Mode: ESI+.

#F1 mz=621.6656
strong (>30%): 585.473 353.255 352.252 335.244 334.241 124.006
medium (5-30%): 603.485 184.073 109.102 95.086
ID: By mass alone: 109.102 C8H13+, 95.086 C7H11+. No confident formula. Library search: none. Observed at 37.0 min.

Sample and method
Organism: Mus musculus; MERS coronavirus
Acquired on: LTQ Orbitrap Velos
Strain: C57BL/6J-hDPP4
Dose: 5x10^4 pfu
Treatment: icMERS-CoV MA1 infection, 5x10^4 pfu
Time: day 2
Material: lung
Method: lipidomics LC-MS/MS positive mode, LTQ Orbitrap Velos, HSS T3
Title: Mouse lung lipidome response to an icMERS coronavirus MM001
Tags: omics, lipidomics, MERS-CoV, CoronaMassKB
